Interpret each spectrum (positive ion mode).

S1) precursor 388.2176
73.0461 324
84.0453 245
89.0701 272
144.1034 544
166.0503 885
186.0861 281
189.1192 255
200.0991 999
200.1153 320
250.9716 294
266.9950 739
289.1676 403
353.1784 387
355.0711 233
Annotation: Small ions: 89.0701 C3H9N2O+, 84.0453 C4H6NO+. RT 2.9 min.

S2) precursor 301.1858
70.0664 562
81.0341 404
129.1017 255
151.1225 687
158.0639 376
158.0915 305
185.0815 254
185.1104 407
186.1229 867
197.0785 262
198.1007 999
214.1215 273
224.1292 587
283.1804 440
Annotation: Tentative formulas, best first: C13H25N4O4+, score 0.10. Small ions: 151.1225 C9H15N2+, 81.0341 C5H5O+. RT 2.7 min.

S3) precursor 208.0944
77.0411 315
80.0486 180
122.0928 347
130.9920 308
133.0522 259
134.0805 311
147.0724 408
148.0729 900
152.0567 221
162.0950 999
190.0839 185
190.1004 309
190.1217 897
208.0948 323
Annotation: Losses from the precursor: H2O to 190.0839, C2H4O2 to 148.0729. Small ions: 134.0805 C5H12NO3+. RT 2.5 min.

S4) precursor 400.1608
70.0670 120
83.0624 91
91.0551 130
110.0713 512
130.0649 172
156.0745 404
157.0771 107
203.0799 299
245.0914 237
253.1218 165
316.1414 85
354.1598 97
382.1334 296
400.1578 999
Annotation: Small ions: 130.0649 C9H8N+, 91.0551 C7H7+. RT 2.7 min.

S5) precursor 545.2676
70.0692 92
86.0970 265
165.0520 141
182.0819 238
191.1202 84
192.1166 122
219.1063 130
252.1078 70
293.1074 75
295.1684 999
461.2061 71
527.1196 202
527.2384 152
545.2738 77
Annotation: Small ions: 86.0970 C5H12N+. RT 2.7 min.

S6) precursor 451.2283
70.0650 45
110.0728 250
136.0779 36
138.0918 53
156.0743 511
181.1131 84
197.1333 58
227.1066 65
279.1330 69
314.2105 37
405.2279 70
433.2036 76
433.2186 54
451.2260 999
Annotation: Losses from the precursor: H2O to 433.2186. Small ions: 70.0650 C4H8N+. RT 2.6 min.

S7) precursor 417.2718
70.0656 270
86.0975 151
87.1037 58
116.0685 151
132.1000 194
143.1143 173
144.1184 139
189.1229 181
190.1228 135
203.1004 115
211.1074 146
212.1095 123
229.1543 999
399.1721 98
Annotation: Small ions: 86.0975 C5H12N+, 70.0656 C4H8N+. RT 2.5 min.

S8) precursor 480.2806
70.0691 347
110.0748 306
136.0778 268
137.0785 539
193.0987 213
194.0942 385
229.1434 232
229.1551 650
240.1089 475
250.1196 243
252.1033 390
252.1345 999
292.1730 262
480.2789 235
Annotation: Best ion formula, uncertain: C23H38N5O6+. RT 2.8 min.
Annotated peaks: m/z 193.0987 C10H13N2O2+ | m/z 194.0942 C11H14O3+• | m/z 229.1434 C12H21O4+ | m/z 229.1551 C11H21N2O3+ | m/z 240.1089 C9H14N5O3+ | m/z 250.1196 C12H16N3O3+ | m/z 252.1033 C16H14NO2+ | m/z 252.1345 C12H18N3O3+ | m/z 480.2789 precursor

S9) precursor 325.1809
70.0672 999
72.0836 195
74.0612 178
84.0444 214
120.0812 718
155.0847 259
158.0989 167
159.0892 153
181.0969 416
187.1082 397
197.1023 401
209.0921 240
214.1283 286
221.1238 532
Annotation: Small ions: 120.0812 C8H10N+, 84.0444 C4H6NO+, 74.0612 C3H8NO+. RT 2.5 min.

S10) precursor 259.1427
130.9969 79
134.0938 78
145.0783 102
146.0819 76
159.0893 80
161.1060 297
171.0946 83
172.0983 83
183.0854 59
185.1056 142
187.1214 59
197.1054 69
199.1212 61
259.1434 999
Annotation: Best ion formula, uncertain: C15H19N2O2+. A better scan would help confirm this. RT 2.3 min.

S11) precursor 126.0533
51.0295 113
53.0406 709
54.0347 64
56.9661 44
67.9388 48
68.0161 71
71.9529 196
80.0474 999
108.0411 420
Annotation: Losses from the precursor: CH2O2 to 80.0474. Small ions: 54.0347 C3H4N+. RT 2.5 min.

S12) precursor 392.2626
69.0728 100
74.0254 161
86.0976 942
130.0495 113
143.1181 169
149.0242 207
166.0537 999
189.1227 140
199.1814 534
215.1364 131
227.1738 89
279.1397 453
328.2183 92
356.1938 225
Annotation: Small ions: 130.0495 C5H8NO3+, 86.0976 C5H12N+. RT 2.5 min.

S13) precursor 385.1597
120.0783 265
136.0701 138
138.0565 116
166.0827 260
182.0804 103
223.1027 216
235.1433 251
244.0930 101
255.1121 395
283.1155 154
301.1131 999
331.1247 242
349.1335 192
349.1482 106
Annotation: C17H25N2O8+; most likely C17H24N2O8 as [M+H]+. No structure assigned. Likely class: Carboxylic acids and derivatives. RT 2.7 min.
Annotated peaks: m/z 182.0804 C9H12NO3+ | m/z 235.1433 C13H19N2O2+ (C4H6O6 lost) | m/z 244.0930 C11H16O6+• | m/z 255.1121 C15H15N2O2+ (C2H10O6 lost) | m/z 283.1155 C9H19N2O8+ (C8H6 lost) | m/z 331.1247 C14H21NO8+•

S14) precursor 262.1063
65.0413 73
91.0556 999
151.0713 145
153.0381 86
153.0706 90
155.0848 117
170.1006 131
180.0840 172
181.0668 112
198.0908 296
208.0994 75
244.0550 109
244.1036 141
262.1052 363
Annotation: C14H16NO4+; most likely C14H15NO4 as [M+H]+. No structure assigned. RT 2.4 min.

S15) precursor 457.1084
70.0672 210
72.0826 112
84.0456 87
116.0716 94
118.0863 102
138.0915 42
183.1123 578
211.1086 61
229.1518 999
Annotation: Small ions: 118.0863 C5H12NO2+, 116.0716 C5H10NO2+, 84.0456 C4H6NO+. RT 2.8 min.

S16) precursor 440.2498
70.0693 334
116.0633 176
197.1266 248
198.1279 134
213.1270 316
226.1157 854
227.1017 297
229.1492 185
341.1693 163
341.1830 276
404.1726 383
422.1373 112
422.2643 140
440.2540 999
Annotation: C20H34N5O6+; most likely C20H33N5O6 as [M+H]+. No structure assigned. RT 2.6 min.
Ranked candidates for C20H33N5O6 [M+H]+: CC(C)C(N)C(=O)N1CCCC1C(=O)NC(CCC(N)=O)C(=O)N1CCCC1C(=O)O (in silico), p=0.11 | not listed, p=0.89
Annotated peaks: m/z 116.0633 C9H8+• | m/z 197.1266 C8H15N5O+• | m/z 198.1279 C14H16N+ | m/z 213.1270 C15H17O+ | m/z 226.1157 C5H16N5O5+ | m/z 341.1830 C15H25N4O5+ (C5H9NO lost) | m/z 440.2540 precursor

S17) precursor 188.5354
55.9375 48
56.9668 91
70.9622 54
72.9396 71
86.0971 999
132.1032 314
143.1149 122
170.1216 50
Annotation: Not annotated. RT 2.4 min.

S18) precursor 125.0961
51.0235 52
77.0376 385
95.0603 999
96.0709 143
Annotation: C8H13O+; most likely C8H12O as [M+H]+. No structure assigned. Much of the strong signal is not assigned to this ion. RT 2.9 min.

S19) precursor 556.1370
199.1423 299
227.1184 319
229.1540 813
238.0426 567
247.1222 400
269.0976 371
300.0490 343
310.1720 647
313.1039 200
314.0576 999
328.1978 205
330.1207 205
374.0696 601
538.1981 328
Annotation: No confident match or formula. RT 2.8 min.

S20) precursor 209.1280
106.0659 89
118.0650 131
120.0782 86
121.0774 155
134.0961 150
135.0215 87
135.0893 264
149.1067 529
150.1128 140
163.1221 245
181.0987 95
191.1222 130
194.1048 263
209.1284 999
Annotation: The ion is C11H17N2O2+. RT 2.8 min.

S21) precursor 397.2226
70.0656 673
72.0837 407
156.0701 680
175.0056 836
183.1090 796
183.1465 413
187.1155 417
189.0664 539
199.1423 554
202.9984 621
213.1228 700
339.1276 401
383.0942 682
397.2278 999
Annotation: Small ions: 70.0656 C4H8N+. RT 2.8 min.

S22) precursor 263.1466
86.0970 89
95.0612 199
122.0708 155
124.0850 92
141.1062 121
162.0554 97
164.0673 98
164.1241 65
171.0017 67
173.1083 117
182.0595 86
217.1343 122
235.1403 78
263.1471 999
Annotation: Small ions: 122.0708 C6H8N3+, 86.0970 C5H12N+. RT 2.7 min.

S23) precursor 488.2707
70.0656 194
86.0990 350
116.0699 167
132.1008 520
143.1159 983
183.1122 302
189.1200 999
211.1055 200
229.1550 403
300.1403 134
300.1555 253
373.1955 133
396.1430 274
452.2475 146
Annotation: Small ions: 116.0699 C5H10NO2+, 70.0656 C4H8N+. RT 2.5 min.

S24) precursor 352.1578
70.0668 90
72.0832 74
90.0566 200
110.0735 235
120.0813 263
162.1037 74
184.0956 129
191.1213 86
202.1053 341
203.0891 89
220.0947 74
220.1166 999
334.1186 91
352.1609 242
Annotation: Losses from the precursor: C5H8O4 to 220.1166. Small ions: 120.0813 C8H10N+. RT 2.6 min.

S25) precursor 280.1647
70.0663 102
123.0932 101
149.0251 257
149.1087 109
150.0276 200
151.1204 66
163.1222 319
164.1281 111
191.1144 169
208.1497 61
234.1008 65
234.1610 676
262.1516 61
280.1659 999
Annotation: C14H22N3O3+; most likely C14H21N3O3 as [M+H]+. No structure assigned. RT 2.6 min.
Annotated peaks: m/z 70.0663 C4H8N+ | m/z 149.1087 C9H13N2+ (C5H9NO3 lost) | m/z 163.1222 C10H15N2+ (C4H7NO3 lost) | m/z 234.1610 C13H20N3O+ (CH2O2 lost) | m/z 280.1659 precursor

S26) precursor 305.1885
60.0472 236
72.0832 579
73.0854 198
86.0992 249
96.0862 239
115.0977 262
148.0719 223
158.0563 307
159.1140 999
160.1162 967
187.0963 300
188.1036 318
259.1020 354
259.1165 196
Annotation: Unknown. RT 2.7 min.

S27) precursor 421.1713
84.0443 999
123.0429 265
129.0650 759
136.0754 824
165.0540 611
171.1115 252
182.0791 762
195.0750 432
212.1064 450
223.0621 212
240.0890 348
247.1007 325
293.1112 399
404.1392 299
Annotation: Best ion formula, uncertain: C19H25N4O7+. RT 2.6 min.
Annotated peaks: m/z 84.0443 C4H6NO+ | m/z 123.0429 C5H5N3O+• | m/z 136.0754 C8H10NO+ | m/z 165.0540 C9H9O3+ | m/z 212.1064 C14H14NO+ | m/z 223.0621 C12H7N4O+ (C7H18O6 lost) | m/z 240.0890 C14H12N2O2+• | m/z 247.1007 C17H13NO+• | m/z 293.1112 C9H17N4O7+ (C10H8 lost)

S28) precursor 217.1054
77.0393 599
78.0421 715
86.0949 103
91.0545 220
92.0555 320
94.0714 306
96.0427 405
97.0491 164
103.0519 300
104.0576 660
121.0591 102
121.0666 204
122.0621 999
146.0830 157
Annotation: Best ion formula, uncertain: C13H14NO2+. What was isolated is the M+1 isotope of that ion. RT 2.3 min.

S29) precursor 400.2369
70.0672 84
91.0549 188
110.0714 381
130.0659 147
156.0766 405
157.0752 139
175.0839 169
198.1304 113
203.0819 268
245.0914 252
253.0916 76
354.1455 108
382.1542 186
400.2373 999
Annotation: Small ions: 156.0766 C6H10N3O2+, 130.0659 C9H8N+, 91.0549 C7H7+. RT 2.6 min.

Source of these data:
Source given for the study: vinegar
Acquired on: Agilent 5977B,  TripleTOF5600
Material: commercial vinegar
Dataset: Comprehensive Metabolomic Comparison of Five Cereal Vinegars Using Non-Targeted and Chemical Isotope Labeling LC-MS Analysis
